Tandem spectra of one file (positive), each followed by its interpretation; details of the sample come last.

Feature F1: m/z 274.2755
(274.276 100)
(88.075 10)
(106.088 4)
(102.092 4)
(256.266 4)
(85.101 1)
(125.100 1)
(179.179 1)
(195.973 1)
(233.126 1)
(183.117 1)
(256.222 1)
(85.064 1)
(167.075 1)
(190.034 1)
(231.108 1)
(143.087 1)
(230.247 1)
Small ions: 102.092 C5H12NO+, 88.075 C4H10NO+, 85.101 C6H13+. Eluted at 3.9 min.

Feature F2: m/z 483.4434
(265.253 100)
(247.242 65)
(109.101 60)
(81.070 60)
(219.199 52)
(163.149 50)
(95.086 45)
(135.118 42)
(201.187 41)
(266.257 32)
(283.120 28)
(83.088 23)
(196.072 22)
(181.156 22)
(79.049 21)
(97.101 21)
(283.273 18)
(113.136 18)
Ion formula probably C30H59O4+. A better scan would help confirm this. Eluted at 9.6 min.

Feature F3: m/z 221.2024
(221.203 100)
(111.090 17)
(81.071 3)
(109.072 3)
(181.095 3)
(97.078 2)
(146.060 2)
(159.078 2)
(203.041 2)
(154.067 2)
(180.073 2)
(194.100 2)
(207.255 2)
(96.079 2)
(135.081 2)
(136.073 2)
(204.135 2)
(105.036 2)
Unknown. Eluted at 3.5 min.

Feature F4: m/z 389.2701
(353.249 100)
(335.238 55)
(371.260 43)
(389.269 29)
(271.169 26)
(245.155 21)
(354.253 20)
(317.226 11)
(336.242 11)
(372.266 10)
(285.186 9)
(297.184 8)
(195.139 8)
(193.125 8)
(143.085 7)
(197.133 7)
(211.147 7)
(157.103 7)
Composition C24H37O4+; not identified further. Eluted at 3.7 min.

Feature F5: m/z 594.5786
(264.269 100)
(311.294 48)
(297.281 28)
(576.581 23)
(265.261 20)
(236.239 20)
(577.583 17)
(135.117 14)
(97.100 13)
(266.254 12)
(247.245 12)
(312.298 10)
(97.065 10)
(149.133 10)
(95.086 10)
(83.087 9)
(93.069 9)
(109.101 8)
Small ions: 135.117 C10H15+, 109.101 C8H13+, 97.065 C6H9O+. Eluted at 8.8 min.

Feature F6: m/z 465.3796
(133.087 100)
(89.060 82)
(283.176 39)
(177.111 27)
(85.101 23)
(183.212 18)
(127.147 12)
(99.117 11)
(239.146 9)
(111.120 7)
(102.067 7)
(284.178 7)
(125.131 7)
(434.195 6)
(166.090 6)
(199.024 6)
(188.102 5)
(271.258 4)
C25H53O7+; most likely C25H52O7 as [M+H]+. No structure assigned. Class: Organooxygen compounds. A better scan would help confirm this. Estimated probability 0.91. Eluted at 6.1 min.
Ranked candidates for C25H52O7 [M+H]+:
  CCCCCCCCCCCCCOCCOCCOCCOCCOCCOCCO 30%
  CC(C)CCCCCCCCCCOCCOCCOCCOCCOCCOCCO 4%
  other 66%
Peak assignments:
  m/z 85.101 C6H13+
  m/z 99.117 C7H15+
  m/z 127.147 C9H19+
  m/z 183.212 C13H27+
  m/z 283.176 C12H27O7+

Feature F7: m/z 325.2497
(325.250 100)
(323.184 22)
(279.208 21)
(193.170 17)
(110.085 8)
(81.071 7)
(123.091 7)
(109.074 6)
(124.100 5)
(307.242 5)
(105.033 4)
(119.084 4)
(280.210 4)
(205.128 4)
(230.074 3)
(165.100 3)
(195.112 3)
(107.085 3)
Ion formula probably C18H33N2O3+. Another ion of the same compound would help confirm this. Eluted at 3.3 min.

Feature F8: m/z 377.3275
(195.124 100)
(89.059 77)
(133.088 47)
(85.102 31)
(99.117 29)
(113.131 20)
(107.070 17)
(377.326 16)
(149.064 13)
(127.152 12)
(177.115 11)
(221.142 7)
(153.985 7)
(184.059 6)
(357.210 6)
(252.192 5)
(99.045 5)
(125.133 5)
Small ions: 107.070 C4H11O3+, 99.117 C7H15+. Eluted at 6.1 min.

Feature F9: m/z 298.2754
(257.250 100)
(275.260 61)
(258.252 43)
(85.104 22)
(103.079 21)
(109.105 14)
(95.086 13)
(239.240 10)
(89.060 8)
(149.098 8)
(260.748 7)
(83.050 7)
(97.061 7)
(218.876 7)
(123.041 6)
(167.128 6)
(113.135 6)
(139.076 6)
Small ions: 95.086 C7H11+, 89.060 C4H9O2+, 83.050 C5H7O+. Eluted at 7.2 min.

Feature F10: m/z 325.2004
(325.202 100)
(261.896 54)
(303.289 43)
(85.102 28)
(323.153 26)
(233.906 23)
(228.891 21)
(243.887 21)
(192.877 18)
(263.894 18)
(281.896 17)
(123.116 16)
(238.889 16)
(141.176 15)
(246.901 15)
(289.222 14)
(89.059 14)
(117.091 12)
Small ions: 117.091 C6H13O2+, 89.059 C4H9O2+. Possible markers: 89.059 (polyethylene glycol unit). Eluted at 7.9 min.

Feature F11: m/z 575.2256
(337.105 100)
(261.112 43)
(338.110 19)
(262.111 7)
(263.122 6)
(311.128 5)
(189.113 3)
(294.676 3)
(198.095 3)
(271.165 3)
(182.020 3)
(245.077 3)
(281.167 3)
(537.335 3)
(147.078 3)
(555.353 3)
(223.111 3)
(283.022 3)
Ion formula probably C31H36NaO9+. Estimated probability 0.60. Eluted at 4.8 min.
Peak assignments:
  m/z 261.112 C15H17O4+
  m/z 311.128 C19H19O4+
  m/z 337.105 C18H18NaO5+

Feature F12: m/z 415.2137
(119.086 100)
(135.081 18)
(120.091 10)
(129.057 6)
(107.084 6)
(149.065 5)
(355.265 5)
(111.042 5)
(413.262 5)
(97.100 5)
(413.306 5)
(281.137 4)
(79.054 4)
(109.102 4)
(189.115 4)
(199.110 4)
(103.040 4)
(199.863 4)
Ion formula probably C24H31O6+. Estimated probability 0.55. Eluted at 4.5 min.
Peak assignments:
  m/z 79.054 C6H7+
  m/z 109.102 C8H13+
  m/z 119.086 C9H11+
  m/z 135.081 C9H11O+

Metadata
Organism or sample type: Homo sapiens
MS platform: maXis
Study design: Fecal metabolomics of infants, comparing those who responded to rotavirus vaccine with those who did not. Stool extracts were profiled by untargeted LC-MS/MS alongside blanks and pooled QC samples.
This injection: treatment: antibiotic use: <1 week; clinical group: rotavirus vaccine non-responder; extract: 90% ethanol; cesarean delivery: No; material: stool
Project: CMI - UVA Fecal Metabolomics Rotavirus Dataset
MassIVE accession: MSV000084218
